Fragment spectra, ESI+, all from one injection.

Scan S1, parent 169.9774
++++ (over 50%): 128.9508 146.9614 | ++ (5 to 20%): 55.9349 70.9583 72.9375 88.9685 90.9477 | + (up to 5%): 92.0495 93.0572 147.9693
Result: Reads as inorganic or metal-containing ion. Observed at 6.9 min.

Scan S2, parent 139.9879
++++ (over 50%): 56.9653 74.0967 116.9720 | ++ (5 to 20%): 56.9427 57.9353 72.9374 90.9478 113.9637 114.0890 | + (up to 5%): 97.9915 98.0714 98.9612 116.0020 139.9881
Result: Reads as inorganic or metal-containing ion. Observed at 7.2 min.

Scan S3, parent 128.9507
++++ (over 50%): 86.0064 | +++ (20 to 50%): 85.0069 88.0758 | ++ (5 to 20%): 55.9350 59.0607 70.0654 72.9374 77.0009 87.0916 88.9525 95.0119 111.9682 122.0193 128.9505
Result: Reads as inorganic or metal-containing ion. A better scan would help confirm this. Observed at 6.7 min.

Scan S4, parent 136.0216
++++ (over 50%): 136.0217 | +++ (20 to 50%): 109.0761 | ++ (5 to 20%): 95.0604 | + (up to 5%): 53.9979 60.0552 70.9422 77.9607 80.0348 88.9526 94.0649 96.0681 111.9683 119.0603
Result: No confident match or formula. Observed at 6.7 min.

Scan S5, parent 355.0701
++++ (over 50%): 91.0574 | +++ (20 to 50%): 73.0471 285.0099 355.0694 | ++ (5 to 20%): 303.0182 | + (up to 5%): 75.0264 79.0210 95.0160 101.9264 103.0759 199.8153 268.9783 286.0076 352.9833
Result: Reads as siloxane background ion. Observed at 6.8 min.

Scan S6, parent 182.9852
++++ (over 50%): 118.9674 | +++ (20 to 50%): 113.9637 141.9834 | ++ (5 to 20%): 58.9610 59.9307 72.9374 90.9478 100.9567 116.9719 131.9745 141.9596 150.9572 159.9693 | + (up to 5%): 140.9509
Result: Reads as inorganic or metal-containing ion. Observed at 7.1 min.

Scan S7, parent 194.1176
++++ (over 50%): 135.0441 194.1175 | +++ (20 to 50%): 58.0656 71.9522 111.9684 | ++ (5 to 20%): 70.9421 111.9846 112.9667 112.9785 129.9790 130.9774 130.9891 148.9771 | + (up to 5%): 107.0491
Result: Likely formula C11H16NO2 ([M]+, ion C11H16NO2+). Observed at 7.2 min.

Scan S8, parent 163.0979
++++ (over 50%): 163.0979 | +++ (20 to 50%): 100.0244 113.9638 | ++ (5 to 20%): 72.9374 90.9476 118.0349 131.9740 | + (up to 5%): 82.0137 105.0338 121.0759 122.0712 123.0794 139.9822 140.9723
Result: Best ion formula, uncertain: C8H11N4+. This spectrum alone may not be enough to confirm it. Some main peaks are unassigned, so the spectrum may be mixed. Observed at 7.1 min.

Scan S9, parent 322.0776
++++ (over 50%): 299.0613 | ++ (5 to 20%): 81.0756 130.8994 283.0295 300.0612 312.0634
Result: Reads as siloxane background ion. Observed at 6.8 min.

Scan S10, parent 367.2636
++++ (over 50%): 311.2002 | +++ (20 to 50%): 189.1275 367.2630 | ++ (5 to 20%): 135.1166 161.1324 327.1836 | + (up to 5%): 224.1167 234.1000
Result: Best ion formula, uncertain: C25H35O2+. Observed at 7.0 min.
Fragment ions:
  m/z 367.2630 C25H35O2+ (precursor)
  m/z 311.2002 C21H27O2+
  m/z 189.1275 C13H17O+
  m/z 161.1324 C12H17+
  m/z 135.1166 C10H15+

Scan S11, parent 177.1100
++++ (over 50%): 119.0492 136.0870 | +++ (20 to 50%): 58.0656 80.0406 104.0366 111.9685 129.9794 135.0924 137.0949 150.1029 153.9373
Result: Not annotated. Observed at 7.1 min.

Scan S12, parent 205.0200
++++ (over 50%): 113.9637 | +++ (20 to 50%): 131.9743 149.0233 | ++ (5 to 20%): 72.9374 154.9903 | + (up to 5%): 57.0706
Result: Reads as inorganic or metal-containing ion. Observed at 6.8 min.

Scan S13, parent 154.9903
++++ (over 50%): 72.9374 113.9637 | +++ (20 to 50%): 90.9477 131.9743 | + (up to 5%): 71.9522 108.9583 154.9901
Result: Reads as inorganic or metal-containing ion. Observed at 7.0 min.

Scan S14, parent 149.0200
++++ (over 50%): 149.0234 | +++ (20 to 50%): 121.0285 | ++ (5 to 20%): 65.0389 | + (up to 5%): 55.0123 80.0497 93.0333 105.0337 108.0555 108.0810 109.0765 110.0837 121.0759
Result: No annotation. Observed at 6.7 min.

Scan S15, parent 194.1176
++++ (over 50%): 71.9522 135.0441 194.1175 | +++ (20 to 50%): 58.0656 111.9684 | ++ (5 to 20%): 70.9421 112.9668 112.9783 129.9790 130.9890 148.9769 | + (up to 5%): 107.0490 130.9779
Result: Likely formula C11H16NO2 ([M]+, ion C11H16NO2+). Observed at 6.7 min.

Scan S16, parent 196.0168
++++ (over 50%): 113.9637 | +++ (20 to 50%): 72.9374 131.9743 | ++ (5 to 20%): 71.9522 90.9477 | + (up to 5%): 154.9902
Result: Reads as inorganic or metal-containing ion. Observed at 7.1 min.

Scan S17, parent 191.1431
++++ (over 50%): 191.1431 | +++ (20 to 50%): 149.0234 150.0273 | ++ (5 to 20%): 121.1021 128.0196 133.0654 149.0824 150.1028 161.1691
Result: The ion is C13H19O+. Another ion of the same compound would help confirm this. Observed at 6.8 min.

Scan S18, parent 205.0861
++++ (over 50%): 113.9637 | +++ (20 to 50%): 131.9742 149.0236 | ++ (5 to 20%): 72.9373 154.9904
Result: The ion is C12H13O3+. A better scan would help confirm this. Some main peaks are unassigned, so the spectrum may be mixed. Observed at 6.8 min.

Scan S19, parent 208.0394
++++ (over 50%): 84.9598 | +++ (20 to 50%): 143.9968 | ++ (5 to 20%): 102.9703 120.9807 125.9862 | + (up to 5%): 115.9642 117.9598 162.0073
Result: Reads as calcium adduct ion (CaC7H10N3O2+). Observed at 6.9 min.

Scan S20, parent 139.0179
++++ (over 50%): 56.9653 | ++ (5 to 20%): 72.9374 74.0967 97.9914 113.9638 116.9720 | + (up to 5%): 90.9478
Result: Reads as inorganic or metal-containing ion. Observed at 6.7 min.

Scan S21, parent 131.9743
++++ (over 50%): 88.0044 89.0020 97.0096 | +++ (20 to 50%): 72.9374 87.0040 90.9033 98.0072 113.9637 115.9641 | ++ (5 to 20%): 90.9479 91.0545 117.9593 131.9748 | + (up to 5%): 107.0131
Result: Reads as iron adduct ion (FeC2H6NO2+). A better scan would help confirm this. Observed at 6.7 min.

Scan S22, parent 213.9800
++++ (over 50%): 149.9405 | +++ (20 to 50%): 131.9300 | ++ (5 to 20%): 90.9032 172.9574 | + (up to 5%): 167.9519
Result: Reads as inorganic or metal-containing ion. Observed at 6.9 min.

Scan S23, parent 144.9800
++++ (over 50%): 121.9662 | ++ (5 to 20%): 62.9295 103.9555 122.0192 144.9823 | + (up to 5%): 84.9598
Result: Reads as inorganic or metal-containing ion. Observed at 7.1 min.

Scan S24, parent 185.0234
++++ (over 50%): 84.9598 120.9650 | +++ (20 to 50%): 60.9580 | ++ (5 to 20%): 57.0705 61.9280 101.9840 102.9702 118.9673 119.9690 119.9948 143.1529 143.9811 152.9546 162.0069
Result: Reads as inorganic or metal-containing ion. Observed at 7.0 min.

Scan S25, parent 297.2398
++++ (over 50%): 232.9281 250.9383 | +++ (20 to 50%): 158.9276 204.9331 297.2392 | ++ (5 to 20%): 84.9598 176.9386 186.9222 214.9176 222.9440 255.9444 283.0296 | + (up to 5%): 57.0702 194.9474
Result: Reads as inorganic or metal-containing ion. Observed at 6.8 min.

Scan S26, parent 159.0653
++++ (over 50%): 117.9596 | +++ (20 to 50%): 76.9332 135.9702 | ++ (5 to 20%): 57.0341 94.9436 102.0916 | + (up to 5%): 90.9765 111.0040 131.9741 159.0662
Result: Reads as inorganic or metal-containing ion. Observed at 7.1 min.

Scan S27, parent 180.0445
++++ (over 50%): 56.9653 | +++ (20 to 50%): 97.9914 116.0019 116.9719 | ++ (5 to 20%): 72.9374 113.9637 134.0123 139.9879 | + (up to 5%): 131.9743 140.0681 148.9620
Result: Reads as calcium adduct ion (CaC6H10N3O+). Observed at 6.7 min.

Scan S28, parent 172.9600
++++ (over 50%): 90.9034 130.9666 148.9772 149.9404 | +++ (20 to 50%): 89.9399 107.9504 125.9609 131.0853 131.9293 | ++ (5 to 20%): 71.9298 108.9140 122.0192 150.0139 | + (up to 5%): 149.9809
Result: Reads as inorganic or metal-containing ion. Observed at 7.1 min.

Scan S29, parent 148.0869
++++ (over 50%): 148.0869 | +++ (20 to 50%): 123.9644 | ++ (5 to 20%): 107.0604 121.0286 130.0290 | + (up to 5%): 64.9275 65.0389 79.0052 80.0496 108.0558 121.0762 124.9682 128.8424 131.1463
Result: Best ion formula, uncertain: C8H10N3+. Observed at 7.1 min.

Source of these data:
Source given for the study: C57BL/6N
Instrument: Q Exactive
Study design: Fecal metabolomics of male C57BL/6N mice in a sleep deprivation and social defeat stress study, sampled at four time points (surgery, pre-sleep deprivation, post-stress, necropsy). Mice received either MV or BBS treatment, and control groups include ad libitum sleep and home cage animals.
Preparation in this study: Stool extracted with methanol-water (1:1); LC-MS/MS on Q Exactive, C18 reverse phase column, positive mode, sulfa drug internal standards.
Sample: method: C18 reverse phase, positive mode, Q Exactive; material: drinking water; time: post stress; latitude and longitude as deposited: 42.06 N, 87.67 W; extract: methanol-water (1:1)
Project: ONR Primary - Stool
